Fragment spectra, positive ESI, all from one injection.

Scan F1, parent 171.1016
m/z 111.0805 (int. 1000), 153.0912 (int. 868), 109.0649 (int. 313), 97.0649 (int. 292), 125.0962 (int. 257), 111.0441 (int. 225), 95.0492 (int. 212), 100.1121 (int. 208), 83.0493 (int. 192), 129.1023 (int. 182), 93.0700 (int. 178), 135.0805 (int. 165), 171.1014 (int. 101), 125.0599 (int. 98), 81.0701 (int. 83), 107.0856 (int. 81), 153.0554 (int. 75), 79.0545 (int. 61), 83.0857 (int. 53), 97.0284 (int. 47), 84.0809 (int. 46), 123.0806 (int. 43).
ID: Mass differences fit H2O to 153.0912, 2 H2O to 135.0805, CH2O2 to 125.0962, C2H4O2 to 111.0805. Low-mass fragments fit 153.0912 C9H13O2+, 129.1023 C6H13N2O+, 125.0962 C8H13O+, 125.0599 C7H9O2+, 111.0805 C7H11O+, 111.0441 C6H7O2+, 109.0649 C7H9O+, 107.0856 C8H11+, 97.0649 C6H9O+, 95.0492 C6H7O+, 93.0700 C7H9+, 83.0857 C6H11+, 83.0493 C5H7O+, 81.0701 C6H9+, 79.0545 C6H7+. Retention 2.1 min.

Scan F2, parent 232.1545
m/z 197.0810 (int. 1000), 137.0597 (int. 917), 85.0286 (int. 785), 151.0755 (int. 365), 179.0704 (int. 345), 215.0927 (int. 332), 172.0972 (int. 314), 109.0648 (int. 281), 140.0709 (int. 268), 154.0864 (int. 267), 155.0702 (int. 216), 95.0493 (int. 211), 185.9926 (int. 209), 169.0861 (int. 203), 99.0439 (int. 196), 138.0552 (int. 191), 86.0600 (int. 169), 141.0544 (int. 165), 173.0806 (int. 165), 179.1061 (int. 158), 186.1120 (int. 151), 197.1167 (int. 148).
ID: Ion formula C11H22NO4+; adduct and structure open. Retention 2.1 min.
Fragment ions: 197.1167 C11H17O3+ loss of H2O + NH3 | 186.1120 C9H16NO3+ loss of C2H6O | 179.1061 C11H15O2+ loss of 2 H2O + NH3 | 173.0806 C8H13O4+ loss of C3H9N | 172.0972 C8H14NO3+ loss of C3H8O | 169.0861 C9H13O3+ loss of C2H9NO | 155.0702 C8H11O3+ loss of C3H11NO | 154.0864 C8H12NO2+ loss of C3H10O2 | 151.0755 C9H11O2+ loss of C2H11NO2 | 137.0597 C8H9O2+ loss of C3H13NO2 | 109.0648 C7H9O+ | 99.0439 C5H7O2+ | 95.0493 C6H7O+ | 86.0600 C4H8NO+ | 85.0286 C4H5O2+

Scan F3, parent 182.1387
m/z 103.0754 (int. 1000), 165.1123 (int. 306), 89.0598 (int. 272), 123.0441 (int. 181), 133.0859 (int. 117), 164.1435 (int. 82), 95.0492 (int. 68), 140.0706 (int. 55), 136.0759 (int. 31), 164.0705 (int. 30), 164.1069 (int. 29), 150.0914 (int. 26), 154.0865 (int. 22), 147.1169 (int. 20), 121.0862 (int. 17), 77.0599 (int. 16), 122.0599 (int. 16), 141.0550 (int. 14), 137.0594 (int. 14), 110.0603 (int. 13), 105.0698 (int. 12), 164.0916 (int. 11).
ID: [M+NH4]+ of C7H16O4, probably Triethylene glycol monomethyl ether, COCCOCCOCCO. Retention 2.1 min.
Fragment ions: 165.1123 C7H17O4+ loss of NH3 | 133.0859 C6H13O3+ loss of CH7NO | 103.0754 C5H11O2+ loss of C2H9NO2 | 95.0492 C6H7O+ loss of CH13NO3 | 89.0598 C4H9O2+ loss of C3H11NO2
Ranked candidates for C7H16O4 [M+NH4]+: Triethylene glycol monomethyl ether, COCCOCCOCCO (0.79) | other (0.21)

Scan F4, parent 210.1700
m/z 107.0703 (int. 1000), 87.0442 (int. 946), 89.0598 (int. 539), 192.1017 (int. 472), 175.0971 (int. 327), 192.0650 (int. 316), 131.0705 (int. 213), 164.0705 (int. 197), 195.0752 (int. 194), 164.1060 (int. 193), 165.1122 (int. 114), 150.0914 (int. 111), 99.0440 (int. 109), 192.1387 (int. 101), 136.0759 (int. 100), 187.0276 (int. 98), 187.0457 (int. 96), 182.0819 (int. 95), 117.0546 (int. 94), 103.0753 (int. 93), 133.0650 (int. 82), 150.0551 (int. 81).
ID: Best ion formula, uncertain: C9H24NO4+. Retention 2.2 min.
Fragment ions: 165.1122 C7H17O4+ loss of C2H7N | 107.0703 C4H11O3+ | 103.0753 C5H11O2+ | 99.0440 C5H7O2+ | 89.0598 C4H9O2+ | 87.0442 C4H7O2+

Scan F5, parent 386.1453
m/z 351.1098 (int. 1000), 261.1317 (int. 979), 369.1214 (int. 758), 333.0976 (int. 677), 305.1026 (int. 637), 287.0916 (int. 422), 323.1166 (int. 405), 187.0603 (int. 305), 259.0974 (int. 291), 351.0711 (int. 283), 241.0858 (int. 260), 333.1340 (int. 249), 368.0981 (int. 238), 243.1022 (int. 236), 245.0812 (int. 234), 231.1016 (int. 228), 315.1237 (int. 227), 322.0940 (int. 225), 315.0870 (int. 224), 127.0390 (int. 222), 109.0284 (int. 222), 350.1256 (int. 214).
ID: Likely formula C17H20O9 ([M+NH4]+, ion C17H24NO9+). Retention 2.2 min.
Fragment ions: 333.0976 C17H17O7+ loss of 2 H2O + NH3 | 315.0870 C17H15O6+ loss of H9NO3 | 305.1026 C16H17O6+ loss of CH7NO3 | 287.0916 C16H15O5+ loss of CH9NO4 | 259.0974 C15H15O4+ | 245.0812 C14H13O4+ | 243.1022 C15H15O3+ | 241.0858 C15H13O3+ | 231.1016 C14H15O3+ | 187.0603 C8H11O5+ | 127.0390 C6H7O3+ | 109.0284 C6H5O2+

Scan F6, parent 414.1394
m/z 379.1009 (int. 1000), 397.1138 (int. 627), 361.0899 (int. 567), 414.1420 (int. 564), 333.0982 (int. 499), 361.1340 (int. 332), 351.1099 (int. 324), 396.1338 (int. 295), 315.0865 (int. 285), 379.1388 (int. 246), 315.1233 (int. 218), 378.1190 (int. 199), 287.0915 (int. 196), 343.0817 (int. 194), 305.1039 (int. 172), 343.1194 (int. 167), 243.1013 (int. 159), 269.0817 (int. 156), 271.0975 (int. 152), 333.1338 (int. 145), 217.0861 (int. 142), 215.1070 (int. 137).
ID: Likely formula C18H20O10 ([M+NH4]+, ion C18H24NO10+). Retention 2.2 min.

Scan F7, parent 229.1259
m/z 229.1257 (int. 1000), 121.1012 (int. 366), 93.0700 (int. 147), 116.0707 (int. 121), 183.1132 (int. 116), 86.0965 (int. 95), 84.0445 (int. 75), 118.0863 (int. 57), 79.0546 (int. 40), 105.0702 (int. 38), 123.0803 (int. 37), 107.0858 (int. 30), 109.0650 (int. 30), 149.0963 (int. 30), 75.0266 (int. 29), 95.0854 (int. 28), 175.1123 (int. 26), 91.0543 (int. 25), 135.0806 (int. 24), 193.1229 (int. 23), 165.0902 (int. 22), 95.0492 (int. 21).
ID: Low-mass fragments fit 123.0803 C8H11O+, 121.1012 C9H13+, 118.0863 C5H12NO2+, 116.0707 C5H10NO2+, 109.0650 C7H9O+, 107.0858 C8H11+, 95.0854 C7H11+, 95.0492 C6H7O+, 93.0700 C7H9+, 79.0546 C6H7+. Retention 2.2 min.

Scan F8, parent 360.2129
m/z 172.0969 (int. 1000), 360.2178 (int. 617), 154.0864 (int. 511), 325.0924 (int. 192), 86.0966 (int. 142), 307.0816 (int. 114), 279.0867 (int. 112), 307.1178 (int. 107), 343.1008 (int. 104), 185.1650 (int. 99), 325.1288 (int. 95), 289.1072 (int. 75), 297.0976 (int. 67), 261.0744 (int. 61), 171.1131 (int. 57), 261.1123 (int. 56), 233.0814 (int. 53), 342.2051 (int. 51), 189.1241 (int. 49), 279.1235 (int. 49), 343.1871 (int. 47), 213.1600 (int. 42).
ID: Ranked ion formulas (unconfirmed): C16H30N3O6+, score 0.87. If right, neutral C16H29N3O6, [M+H]+. Under C16H30N3O6+: main product ions: 343.1871 C16H27N2O6+, 213.1600 C11H21N2O2+, 189.1241 C8H17N2O3+, 185.1650 C10H21N2O+, 172.0969 C8H14NO3+, 171.1131 C8H15N2O2+, 154.0864 C8H12NO2+, 86.0966 C5H12N+. Retention 2.2 min.

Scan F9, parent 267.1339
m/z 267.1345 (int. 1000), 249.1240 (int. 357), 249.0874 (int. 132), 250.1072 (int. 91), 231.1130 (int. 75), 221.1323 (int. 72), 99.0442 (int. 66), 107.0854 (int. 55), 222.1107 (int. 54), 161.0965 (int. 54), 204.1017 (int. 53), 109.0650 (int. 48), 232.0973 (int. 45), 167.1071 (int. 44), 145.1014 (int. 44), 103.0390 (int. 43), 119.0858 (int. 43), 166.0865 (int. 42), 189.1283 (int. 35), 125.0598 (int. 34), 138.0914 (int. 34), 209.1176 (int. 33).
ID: Best ion formula, uncertain: C13H19N2O4+. Retention 2.3 min.
Fragment ions: 267.1345 C13H19N2O4+ (precursor) | 250.1072 C13H16NO4+ loss of NH3 | 249.1240 C13H17N2O3+ loss of H2O | 232.0973 C13H14NO3+ loss of H2O + NH3 | 231.1130 C13H15N2O2+ loss of 2 H2O | 209.1176 C12H17O3+ loss of CH2N2O | 204.1017 C12H14NO2+ loss of CH5NO2 | 167.1071 C10H15O2+ | 166.0865 C9H12NO2+ | 161.0965 C11H13O+ | 145.1014 C11H13+ | 138.0914 C8H12NO+ | 125.0598 C7H9O2+ | 119.0858 C9H11+ | 109.0650 C7H9O+ | 107.0854 C8H11+ | 103.0390 C4H7O3+ | 99.0442 C5H7O2+

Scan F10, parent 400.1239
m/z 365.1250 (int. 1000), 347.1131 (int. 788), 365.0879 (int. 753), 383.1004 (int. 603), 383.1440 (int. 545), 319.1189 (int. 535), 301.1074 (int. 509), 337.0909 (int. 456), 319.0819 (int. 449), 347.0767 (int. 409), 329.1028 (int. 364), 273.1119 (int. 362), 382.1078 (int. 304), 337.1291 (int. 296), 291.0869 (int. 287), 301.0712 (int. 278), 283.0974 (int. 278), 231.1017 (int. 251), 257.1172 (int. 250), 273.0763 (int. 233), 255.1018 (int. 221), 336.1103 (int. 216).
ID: Best ion formula, uncertain: C17H22NO10+. Retention 2.3 min.

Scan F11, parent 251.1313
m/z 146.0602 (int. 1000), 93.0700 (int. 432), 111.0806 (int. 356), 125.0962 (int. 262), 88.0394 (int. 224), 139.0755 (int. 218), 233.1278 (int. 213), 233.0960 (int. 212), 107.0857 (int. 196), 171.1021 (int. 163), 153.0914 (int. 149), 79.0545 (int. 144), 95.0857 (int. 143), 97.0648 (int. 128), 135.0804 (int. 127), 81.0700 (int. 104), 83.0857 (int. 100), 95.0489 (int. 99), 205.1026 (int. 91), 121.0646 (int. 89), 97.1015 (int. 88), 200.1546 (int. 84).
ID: Low-mass fragments fit 107.0857 C8H11+, 97.1015 C7H13+, 95.0857 C7H11+, 93.0700 C7H9+, 83.0857 C6H11+, 81.0700 C6H9+, 79.0545 C6H7+. Retention 2.3 min.

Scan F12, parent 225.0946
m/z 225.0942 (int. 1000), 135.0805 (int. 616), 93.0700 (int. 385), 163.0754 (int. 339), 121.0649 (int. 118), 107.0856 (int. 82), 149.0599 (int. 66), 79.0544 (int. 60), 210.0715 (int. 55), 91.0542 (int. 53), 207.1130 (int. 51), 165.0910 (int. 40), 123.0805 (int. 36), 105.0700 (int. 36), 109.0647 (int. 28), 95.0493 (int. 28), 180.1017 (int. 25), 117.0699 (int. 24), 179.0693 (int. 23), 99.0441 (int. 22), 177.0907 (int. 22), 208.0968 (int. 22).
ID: Best ion formula, uncertain: C12H17O2S+. Retention 2.3 min.
Fragment ions: 225.0942 C12H17O2S+ (precursor) | 165.0910 C10H13O2+ loss of C2H4S | 163.0754 C10H11O2+ loss of C2H6S | 149.0599 C9H9O2+ loss of C3H8S | 135.0805 C9H11O+ loss of C3H6OS | 123.0805 C8H11O+ | 121.0649 C8H9O+ | 109.0647 C7H9O+ | 107.0856 C8H11+ | 105.0700 C8H9+ | 95.0493 C6H7O+ | 93.0700 C7H9+ | 91.0542 C7H7+ | 79.0544 C6H7+

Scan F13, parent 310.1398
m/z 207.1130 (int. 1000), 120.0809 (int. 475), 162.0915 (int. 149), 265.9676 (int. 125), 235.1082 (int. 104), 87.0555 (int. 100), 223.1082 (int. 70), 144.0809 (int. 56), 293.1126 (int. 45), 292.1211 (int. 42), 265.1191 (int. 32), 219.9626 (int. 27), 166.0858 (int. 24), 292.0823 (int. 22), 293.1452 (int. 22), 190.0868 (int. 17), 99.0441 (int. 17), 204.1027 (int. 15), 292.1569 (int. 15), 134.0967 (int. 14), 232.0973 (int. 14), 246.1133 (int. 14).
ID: [M+H]+ of C14H19N3O5; probably Ser-Phe-Gly, NC(CO)C(=O)NC(Cc1ccccc1)C(=O)NCC(=O)O or a near isomer. Retention 2.3 min.
Fragment ions: 293.1126 C14H17N2O5+ loss of NH3 | 235.1082 C12H15N2O3+ loss of C2H5NO2 | 223.1082 C11H15N2O3+ loss of C3H5NO2 | 207.1130 C11H15N2O2+ | 162.0915 C10H12NO+ | 144.0809 C10H10N+ | 120.0809 C8H10N+ | 87.0555 C3H7N2O+
Ranked candidates for C14H19N3O5 [M+H]+: Ser-Phe-Gly, NC(CO)C(=O)NC(Cc1ccccc1)C(=O)NCC(=O)O (0.71) | other (0.29)

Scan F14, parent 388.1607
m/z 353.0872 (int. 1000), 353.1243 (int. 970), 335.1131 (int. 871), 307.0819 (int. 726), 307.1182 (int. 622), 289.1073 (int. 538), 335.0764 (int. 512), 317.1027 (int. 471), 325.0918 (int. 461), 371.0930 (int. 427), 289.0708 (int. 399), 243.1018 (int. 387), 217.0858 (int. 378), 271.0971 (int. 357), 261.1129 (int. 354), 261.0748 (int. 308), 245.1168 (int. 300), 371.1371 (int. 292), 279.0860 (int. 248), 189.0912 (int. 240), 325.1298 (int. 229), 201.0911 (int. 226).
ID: Likely formula C17H22O9 ([M+NH4]+, ion C17H26NO9+). Retention 2.4 min.
Fragment ions: 353.1243 C17H21O8+ loss of H2O + NH3 | 335.1131 C17H19O7+ loss of 2 H2O + NH3 | 325.0918 C15H17O8+ loss of C2H9NO | 317.1027 C17H17O6+ loss of H9NO3 | 307.1182 C16H19O6+ loss of CH7NO3 | 307.0819 C15H15O7+ loss of C2H11NO2 | 289.1073 C16H17O5+ loss of CH9NO4 | 289.0708 C15H13O6+ loss of C2H13NO3 | 279.0860 C14H15O6+ | 271.0971 C16H15O4+ | 261.1129 C15H17O4+ | 245.1168 C15H17O3+ | 243.1018 C15H15O3+ | 201.0911 C13H13O2+ | 189.0912 C12H13O2+

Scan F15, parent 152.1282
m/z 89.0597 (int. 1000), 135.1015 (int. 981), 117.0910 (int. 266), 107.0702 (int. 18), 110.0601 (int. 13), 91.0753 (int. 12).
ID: [M+NH4]+ of C6H14O3, probably 2-(2-Ethoxyethoxy)ethanol, CCOCCOCCO. Retention 2.4 min.
Fragment ions: 135.1015 C6H15O3+ loss of NH3 | 117.0910 C6H13O2+ loss of H2O + NH3 | 89.0597 C4H9O2+ loss of C2H9NO
Ranked candidates for C6H14O3 [M+NH4]+: 2-(2-Ethoxyethoxy)ethanol, CCOCCOCCO (0.77) | other (0.23)

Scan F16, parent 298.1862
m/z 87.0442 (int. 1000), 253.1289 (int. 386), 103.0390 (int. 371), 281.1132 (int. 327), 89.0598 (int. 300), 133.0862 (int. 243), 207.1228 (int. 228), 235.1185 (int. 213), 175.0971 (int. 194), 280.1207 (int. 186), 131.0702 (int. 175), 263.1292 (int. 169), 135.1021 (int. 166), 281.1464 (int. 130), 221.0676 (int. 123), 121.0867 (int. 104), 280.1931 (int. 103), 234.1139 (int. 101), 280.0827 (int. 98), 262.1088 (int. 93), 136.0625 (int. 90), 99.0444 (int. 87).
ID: Likely formula C12H24O7 ([M+NH4]+, ion C12H28NO7+). Retention 2.4 min.
Fragment ions: 253.1289 C10H21O7+ loss of C2H7N | 235.1185 C10H19O6+ loss of C2H9NO | 207.1228 C9H19O5+ loss of C3H9NO2 | 135.1021 C6H15O3+ | 133.0862 C6H13O3+ | 131.0702 C6H11O3+ | 121.0867 C5H13O3+ | 103.0390 C4H7O3+ | 99.0444 C5H7O2+ | 89.0598 C4H9O2+ | 87.0442 C4H7O2+

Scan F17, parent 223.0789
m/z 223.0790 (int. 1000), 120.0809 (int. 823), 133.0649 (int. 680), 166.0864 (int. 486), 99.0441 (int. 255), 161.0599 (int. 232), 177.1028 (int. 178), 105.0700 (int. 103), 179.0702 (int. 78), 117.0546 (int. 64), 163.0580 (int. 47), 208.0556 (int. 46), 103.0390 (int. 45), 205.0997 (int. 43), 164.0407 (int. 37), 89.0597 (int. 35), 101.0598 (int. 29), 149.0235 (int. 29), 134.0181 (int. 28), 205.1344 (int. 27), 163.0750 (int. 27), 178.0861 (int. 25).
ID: Low-mass fragments fit 105.0700 C8H9+, 99.0441 C5H7O2+. Retention 2.4 min.

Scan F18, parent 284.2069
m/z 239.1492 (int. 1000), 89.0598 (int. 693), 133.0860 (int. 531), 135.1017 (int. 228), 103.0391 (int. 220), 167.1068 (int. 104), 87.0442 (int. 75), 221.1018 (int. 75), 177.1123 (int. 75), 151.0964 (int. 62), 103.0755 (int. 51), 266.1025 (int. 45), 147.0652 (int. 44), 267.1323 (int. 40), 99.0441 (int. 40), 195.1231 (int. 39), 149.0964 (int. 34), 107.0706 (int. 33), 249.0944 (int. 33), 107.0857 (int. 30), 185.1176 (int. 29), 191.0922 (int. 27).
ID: Tentatively 3,6,9,12,15-Pentaoxaheptadecan-1-ol, CCOCCOCCOCCOCCOCCO (C12H26O6, [M+NH4]+). Retention 2.5 min.
Fragment ions: 239.1492 C10H23O6+ loss of C2H7N | 167.1068 C10H15O2+ | 151.0964 C6H15O4+ | 147.0652 C6H11O4+ | 135.1017 C6H15O3+ | 133.0860 C6H13O3+ | 103.0755 C5H11O2+ | 103.0391 C4H7O3+ | 99.0441 C5H7O2+ | 89.0598 C4H9O2+ | 87.0442 C4H7O2+
Ranked candidates for C12H26O6 [M+NH4]+: 3,6,9,12,15-Pentaoxaheptadecan-1-ol, CCOCCOCCOCCOCCOCCO (0.52) | other (0.48)

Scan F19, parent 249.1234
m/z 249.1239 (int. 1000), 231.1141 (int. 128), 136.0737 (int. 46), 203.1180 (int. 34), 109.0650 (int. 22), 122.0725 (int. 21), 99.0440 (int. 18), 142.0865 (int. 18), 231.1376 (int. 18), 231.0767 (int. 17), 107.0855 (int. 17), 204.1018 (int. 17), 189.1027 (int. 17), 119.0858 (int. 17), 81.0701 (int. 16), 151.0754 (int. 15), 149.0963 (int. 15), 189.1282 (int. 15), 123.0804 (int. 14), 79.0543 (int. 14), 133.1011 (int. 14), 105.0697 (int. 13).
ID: Ion formula C13H17N2O3+; adduct and structure open. Retention 2.6 min.
Fragment ions: 249.1239 C13H17N2O3+ (precursor) | 204.1018 C12H14NO2+ loss of CH3NO | 203.1180 C12H15N2O+ loss of CH2O2 | 189.1027 C11H13N2O+ loss of C2H4O2 | 151.0754 C9H11O2+ loss of C4H6N2O | 149.0963 C10H13O+ | 142.0865 C7H12NO2+ | 133.1011 C10H13+ | 123.0804 C8H11O+ | 122.0725 C8H10O+• | 119.0858 C9H11+ | 109.0650 C7H9O+ | 107.0855 C8H11+ | 105.0697 C8H9+ | 99.0440 C5H7O2+ | 81.0701 C6H9+ | 79.0543 C6H7+

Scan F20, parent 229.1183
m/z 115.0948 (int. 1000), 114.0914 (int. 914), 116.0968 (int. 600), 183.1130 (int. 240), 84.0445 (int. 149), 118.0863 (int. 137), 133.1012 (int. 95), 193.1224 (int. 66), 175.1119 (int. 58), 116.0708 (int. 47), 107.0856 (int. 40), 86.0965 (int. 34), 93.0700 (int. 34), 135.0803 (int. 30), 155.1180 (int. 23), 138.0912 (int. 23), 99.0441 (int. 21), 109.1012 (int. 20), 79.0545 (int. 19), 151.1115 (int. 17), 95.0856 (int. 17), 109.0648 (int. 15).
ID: Ion formula C10H17N2O4+; adduct and structure open. Some main peaks are unassigned, so the spectrum may be mixed. Retention 2.6 min.

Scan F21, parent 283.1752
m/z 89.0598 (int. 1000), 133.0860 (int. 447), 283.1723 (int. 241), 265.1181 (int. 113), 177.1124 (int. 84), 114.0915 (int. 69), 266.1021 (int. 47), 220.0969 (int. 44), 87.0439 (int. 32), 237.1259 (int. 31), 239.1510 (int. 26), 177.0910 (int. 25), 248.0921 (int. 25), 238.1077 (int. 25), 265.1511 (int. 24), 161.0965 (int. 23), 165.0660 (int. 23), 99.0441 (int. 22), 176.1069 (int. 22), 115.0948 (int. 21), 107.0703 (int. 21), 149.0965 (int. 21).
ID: [M+H]+ of C12H26O7, probably Hexaethylene glycol, OCCOCCOCCOCCOCCOCCO. Retention 2.6 min.
Fragment ions: 283.1723 C12H27O7+ (precursor) | 177.1124 C8H17O4+ | 133.0860 C6H13O3+ | 89.0598 C4H9O2+
Ranked candidates for C12H26O7 [M+H]+: Hexaethylene glycol, OCCOCCOCCOCCOCCOCCO (0.82) | other (0.18)

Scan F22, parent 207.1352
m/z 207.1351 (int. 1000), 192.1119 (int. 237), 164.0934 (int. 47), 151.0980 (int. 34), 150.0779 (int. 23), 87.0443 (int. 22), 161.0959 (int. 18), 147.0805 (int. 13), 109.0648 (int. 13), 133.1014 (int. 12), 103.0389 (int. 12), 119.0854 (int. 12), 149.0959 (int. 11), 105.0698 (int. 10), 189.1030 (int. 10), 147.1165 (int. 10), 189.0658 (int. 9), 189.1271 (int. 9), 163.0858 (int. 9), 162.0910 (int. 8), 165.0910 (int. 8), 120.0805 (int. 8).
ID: Best ion formula, uncertain: C9H15N6+. Retention 2.6 min.
Fragment ions: 207.1351 C9H15N6+ (precursor) | 192.1119 C8H12N6+• | 164.0934 C7H10N5+ loss of C2H5N | 151.0980 C7H11N4+ loss of C2H4N2 | 150.0779 C6H8N5+ loss of C3H7N

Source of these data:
Source given for the study: environmental samples
Instrument: Q Exactive
Study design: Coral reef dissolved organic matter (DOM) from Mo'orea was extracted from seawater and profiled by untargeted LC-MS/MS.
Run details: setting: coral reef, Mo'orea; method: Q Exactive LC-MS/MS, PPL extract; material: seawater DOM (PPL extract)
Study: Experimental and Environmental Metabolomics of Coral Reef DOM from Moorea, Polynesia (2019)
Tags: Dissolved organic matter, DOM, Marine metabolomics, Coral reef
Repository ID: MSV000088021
